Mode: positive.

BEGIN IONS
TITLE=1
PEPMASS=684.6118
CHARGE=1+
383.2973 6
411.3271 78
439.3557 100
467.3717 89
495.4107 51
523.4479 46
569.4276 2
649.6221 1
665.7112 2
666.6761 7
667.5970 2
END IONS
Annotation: Composition C41H82NO6+; not identified further. This scan alone may not settle the call. Much of the strong signal is not assigned to this ion. Retention 25.2 min.

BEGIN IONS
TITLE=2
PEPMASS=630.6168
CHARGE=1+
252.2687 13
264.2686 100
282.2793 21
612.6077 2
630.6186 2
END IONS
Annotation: A weak lead: Cer 42:2;O2, C42H81NO3, [M+H-H2O]+. Confidence 0.67. Retention 24.4 min.
Peak assignments: 630.6186 C42H80NO2+ (precursor) | 282.2793 C18H36NO+ | 264.2686 C18H34N+ | 252.2687 C17H34N+

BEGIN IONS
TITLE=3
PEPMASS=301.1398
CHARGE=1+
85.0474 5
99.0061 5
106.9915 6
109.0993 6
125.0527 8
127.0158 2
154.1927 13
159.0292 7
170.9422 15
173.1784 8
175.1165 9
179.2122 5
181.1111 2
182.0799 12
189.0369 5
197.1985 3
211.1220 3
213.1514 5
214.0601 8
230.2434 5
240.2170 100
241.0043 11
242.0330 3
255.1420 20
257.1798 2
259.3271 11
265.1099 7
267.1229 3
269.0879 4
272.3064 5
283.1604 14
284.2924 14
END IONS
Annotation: Composition C16H22NaO4+; not identified further. Another ion of the same compound would help confirm this. Retention 24.5 min.

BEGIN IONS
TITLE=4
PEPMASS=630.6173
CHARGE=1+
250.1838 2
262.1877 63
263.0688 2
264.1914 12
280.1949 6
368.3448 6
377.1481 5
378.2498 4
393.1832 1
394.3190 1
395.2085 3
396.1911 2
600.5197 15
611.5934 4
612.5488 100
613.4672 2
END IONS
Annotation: Composition C42H80NO2+; not identified further. This scan alone may not settle the call. Much of the strong signal is not assigned to this ion. Retention 24.7 min.

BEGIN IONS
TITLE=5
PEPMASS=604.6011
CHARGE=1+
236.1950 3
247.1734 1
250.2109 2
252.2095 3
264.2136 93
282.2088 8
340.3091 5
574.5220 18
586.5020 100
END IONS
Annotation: Best ion formula, uncertain: C40H78NO2+. This scan alone may not settle the call. Much of the strong signal is not assigned to this ion. Retention 24.4 min.

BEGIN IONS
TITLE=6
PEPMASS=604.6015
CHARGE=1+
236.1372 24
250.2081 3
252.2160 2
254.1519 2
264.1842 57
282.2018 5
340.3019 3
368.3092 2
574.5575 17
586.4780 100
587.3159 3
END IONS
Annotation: Composition C40H78NO2+; not identified further. This scan alone may not settle the call. Much of the strong signal is not assigned to this ion. Retention 24.6 min.

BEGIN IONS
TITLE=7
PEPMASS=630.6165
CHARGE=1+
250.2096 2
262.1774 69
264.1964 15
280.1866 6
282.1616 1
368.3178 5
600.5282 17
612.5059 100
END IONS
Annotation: Composition C42H80NO2+; not identified further. This scan alone may not settle the call. Much of the strong signal is not assigned to this ion. Retention 24.5 min.

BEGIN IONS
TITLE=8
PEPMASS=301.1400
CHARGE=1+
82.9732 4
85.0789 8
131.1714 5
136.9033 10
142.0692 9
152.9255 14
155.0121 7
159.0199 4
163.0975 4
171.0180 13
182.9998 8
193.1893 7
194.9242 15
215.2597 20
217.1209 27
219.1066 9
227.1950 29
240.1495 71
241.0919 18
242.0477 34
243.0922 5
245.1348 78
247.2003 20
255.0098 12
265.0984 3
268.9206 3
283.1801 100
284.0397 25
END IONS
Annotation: Best ion formula, uncertain: C16H22NaO4+. This scan alone may not settle the call. Retention 25.3 min.

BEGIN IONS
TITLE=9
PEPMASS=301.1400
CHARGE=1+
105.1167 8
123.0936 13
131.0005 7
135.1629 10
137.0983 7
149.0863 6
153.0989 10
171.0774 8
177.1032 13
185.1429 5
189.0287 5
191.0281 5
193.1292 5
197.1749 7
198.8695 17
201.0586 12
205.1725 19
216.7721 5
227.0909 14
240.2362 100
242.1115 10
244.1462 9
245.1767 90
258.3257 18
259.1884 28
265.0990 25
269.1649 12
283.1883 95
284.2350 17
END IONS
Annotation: Best ion formula, uncertain: C16H22NaO4+. This scan alone may not settle the call. Retention 24.6 min.

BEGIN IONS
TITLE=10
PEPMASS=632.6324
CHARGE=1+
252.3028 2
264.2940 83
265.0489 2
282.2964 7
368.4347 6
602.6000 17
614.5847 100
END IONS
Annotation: Best ion formula, uncertain: C42H82NO2+. This scan alone may not settle the call. Much of the strong signal is not assigned to this ion. Retention 25.3 min.

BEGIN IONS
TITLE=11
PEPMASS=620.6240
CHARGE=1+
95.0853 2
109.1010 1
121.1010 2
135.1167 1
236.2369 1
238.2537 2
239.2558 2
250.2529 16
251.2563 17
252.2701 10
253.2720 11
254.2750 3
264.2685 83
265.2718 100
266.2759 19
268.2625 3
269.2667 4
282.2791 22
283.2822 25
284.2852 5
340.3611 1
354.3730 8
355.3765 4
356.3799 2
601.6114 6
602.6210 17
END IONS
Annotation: Composition C41H80NO2+; not identified further. The selected precursor is its M+2 isotope peak. Retention 24.9 min.

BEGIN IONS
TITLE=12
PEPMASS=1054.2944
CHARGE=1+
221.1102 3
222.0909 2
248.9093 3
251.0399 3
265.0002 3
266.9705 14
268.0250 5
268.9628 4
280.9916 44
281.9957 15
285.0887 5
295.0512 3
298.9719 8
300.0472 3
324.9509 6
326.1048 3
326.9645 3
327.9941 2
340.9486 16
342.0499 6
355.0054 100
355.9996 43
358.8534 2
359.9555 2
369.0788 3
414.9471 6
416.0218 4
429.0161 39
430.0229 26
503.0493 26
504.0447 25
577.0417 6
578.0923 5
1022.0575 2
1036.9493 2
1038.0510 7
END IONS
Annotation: Likely siloxane background ion. This scan alone may not settle the call. Confidence 0.93. Retention 25.0 min.

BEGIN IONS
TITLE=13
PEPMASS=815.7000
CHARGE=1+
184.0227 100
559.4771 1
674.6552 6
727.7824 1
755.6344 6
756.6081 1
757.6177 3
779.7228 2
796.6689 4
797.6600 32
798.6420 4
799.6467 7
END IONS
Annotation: Composition C47H96N2O6P+; not identified further. This scan alone may not settle the call. Retention 24.9 min.

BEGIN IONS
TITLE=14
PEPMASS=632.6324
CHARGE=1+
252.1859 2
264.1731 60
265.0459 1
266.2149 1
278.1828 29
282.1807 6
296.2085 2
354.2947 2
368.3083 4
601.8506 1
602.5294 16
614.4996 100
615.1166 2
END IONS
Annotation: Best ion formula, uncertain: C42H82NO2+. This scan alone may not settle the call. Much of the strong signal is not assigned to this ion. Retention 25.1 min.

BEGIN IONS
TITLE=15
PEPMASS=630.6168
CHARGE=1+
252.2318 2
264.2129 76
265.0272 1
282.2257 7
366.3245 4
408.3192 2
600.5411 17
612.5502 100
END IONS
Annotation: Best ion formula, uncertain: C42H80NO2+. This scan alone may not settle the call. Much of the strong signal is not assigned to this ion. Retention 24.4 min.

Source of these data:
Instrument: LTQ Velos ETD
Run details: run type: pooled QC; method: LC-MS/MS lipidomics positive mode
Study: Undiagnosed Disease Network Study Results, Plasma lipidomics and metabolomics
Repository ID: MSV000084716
